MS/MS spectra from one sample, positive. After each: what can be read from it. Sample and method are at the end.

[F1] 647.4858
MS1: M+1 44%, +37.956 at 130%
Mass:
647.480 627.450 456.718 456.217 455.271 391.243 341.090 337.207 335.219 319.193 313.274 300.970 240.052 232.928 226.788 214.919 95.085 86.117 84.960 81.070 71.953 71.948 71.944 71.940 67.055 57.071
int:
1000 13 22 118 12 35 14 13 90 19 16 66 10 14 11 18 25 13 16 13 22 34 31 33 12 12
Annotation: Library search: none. No formula scored well. By mass alone: 95.085 C7H11+, 81.070 C6H9+, 67.055 C5H7+. Elutes at 11.6 min. CE 40.

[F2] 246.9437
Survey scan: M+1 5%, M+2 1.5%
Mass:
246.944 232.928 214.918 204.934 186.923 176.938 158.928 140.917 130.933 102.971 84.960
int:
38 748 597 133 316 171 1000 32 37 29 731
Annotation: Reads as inorganic or metal-containing ion. Elutes at 11.6 min. CE 40.

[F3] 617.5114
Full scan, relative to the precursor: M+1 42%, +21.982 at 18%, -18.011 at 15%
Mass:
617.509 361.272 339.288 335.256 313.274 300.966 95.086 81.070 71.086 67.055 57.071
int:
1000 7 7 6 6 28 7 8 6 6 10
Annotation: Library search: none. No formula scored well. By mass alone: 95.086 C7H11+, 81.070 C6H9+, 71.086 C5H11+, 67.055 C5H7+, 57.071 C4H9+. Elutes at 11.6 min. CE 40.

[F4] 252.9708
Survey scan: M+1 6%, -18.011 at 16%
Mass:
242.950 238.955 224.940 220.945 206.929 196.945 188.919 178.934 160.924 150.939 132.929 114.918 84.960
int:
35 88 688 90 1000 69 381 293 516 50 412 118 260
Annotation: Reads as inorganic or metal-containing ion. Elutes at 11.6 min. CE 40.

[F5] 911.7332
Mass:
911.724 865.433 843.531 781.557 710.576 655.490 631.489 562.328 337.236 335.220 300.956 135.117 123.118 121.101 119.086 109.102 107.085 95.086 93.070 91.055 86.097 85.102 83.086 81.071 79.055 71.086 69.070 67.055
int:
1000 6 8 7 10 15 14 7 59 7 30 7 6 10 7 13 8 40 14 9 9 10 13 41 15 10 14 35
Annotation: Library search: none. No formula scored well. By mass alone: 135.117 C10H15+, 123.118 C9H15+, 121.101 C9H13+, 119.086 C9H11+, 109.102 C8H13+, 95.086 C7H11+, 93.070 C7H9+, 91.055 C7H7+, 86.097 C5H12N+, 85.102 C6H13+, 83.086 C6H11+, 81.071 C6H9+, 79.055 C6H7+, 71.086 C5H11+, 69.070 C5H9+, 67.055 C5H7+. The spectrum may be mixed. Elutes at 11.6 min. CE 40.

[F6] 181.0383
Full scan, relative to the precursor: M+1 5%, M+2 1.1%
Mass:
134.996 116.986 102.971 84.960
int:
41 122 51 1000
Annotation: Reads as inorganic or metal-containing ion. Elutes at 11.6 min. CE 40.

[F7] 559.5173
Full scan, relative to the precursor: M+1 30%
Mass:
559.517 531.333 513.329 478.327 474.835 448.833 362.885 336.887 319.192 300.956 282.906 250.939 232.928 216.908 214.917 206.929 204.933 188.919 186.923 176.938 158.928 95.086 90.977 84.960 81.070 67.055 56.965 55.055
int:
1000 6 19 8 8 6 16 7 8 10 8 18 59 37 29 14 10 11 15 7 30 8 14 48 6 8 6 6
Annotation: Reads as inorganic or metal-containing ion. Elutes at 11.6 min. CE 40.

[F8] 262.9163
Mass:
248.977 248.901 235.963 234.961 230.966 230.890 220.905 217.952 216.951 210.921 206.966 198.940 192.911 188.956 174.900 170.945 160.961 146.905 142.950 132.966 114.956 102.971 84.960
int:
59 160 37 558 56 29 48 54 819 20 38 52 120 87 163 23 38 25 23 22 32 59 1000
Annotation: Reads as inorganic or metal-containing ion. The spectrum may be mixed. Elutes at 11.6 min. CE 40.

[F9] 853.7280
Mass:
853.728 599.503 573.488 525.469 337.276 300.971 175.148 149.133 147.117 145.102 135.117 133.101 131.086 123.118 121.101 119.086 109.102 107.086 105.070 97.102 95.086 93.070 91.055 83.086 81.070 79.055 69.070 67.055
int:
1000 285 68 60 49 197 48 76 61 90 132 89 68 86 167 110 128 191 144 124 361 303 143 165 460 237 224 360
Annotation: Ion C53H98NaO6+, likely [M+Na]+ of C53H98O6; structure open. Elutes at 11.6 min. CE 40.
Peaks:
853.728 C53H98NaO6+ precursor
599.503 C37H68NaO4+
525.469 C36H61O2+
337.276 C21H37O3+
175.148 C13H19+
149.133 C11H17+
147.117 C11H15+
145.102 C11H13+
135.117 C10H15+
133.101 C10H13+
131.086 C10H11+
123.118 C9H15+
121.101 C9H13+
119.086 C9H11+
109.102 C8H13+
107.086 C8H11+
105.070 C8H9+
97.102 C7H13+
95.086 C7H11+
93.070 C7H9+
91.055 C7H7+
83.086 C6H11+
81.070 C6H9+
79.055 C6H7+
69.070 C5H9+
67.055 C5H7+

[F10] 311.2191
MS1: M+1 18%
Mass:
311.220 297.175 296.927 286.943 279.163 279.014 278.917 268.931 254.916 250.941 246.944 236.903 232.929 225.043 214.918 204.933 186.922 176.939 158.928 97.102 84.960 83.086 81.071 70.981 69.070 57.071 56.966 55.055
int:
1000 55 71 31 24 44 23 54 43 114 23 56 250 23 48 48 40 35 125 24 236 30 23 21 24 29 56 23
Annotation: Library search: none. No formula scored well. By mass alone: 97.102 C7H13+, 83.086 C6H11+, 81.071 C6H9+, 69.070 C5H9+, 57.071 C4H9+. Elutes at 11.6 min. CE 40.

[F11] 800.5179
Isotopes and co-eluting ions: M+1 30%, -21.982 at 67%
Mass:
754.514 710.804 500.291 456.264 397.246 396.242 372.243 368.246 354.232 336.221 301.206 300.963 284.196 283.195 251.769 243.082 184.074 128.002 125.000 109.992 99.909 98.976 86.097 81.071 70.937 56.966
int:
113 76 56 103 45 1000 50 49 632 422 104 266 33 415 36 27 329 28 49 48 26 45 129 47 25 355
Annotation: Tentative composition C44H76NNaO8P+. This ion alone may not settle the call. Elutes at 11.6 min. CE 40.
Peaks:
754.514 C43H74NNaO6P+ loss of CH2O2
500.291 C27H44NNaO4P+
456.264 C25H40NNaO3P+
86.097 C5H12N+
81.071 C6H9+

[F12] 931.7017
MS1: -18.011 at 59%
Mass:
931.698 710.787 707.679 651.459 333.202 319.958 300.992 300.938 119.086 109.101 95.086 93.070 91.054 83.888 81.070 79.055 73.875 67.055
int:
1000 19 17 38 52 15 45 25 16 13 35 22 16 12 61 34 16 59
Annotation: Tentative composition C57H96NaO8+. Elutes at 11.6 min. CE 40.
Peaks:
931.698 C57H96NaO8+ precursor
651.459 C39H64NaO6+
119.086 C9H11+
109.101 C8H13+
95.086 C7H11+
93.070 C7H9+
91.054 C7H7+
81.070 C6H9+
79.055 C6H7+
67.055 C5H7+

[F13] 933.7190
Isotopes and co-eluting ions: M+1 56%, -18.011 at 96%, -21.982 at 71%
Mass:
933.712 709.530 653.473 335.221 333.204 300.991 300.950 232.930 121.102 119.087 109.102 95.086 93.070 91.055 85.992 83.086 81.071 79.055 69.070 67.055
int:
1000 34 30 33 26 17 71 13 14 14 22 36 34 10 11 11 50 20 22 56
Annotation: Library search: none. No formula scored well. By mass alone: 121.102 C9H13+, 109.102 C8H13+, 95.086 C7H11+, 93.070 C7H9+, 91.055 C7H7+, 83.086 C6H11+, 81.071 C6H9+, 79.055 C6H7+, 69.070 C5H9+, 67.055 C5H7+. Elutes at 11.6 min. CE 40.

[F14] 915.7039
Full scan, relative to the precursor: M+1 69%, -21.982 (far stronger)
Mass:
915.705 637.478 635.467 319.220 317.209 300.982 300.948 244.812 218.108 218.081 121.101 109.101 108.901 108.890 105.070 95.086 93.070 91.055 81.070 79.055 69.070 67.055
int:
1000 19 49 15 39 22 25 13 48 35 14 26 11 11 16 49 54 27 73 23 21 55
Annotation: Ion C57H96NaO7+, likely [M+Na]+ of C57H96O7; structure open. Elutes at 11.6 min. CE 40.
Peaks:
915.705 C57H96NaO7+ precursor
317.209 C18H30NaO3+
121.101 C9H13+
109.101 C8H13+
105.070 C8H9+
95.086 C7H11+
93.070 C7H9+
91.055 C7H7+
81.070 C6H9+
79.055 C6H7+
69.070 C5H9+
67.055 C5H7+

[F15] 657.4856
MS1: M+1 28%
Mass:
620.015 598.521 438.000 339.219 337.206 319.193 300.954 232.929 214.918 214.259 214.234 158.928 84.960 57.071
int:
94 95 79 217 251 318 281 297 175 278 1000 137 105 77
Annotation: Tentative composition C39H70KO5+. This ion alone may not settle the call. Much of the strong signal is not assigned to this ion. Elutes at 11.6 min. CE 40.

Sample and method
Organism or sample type: Triticum aestivum
Instrument: Thermo Q Exactive HF-X Orbitrap
This injection: strain: Zhoumai 22; material: grain; method: positive polarity, C18; extract: 80% methanol; cultivar: ZM22; sample source: wheat grains
Data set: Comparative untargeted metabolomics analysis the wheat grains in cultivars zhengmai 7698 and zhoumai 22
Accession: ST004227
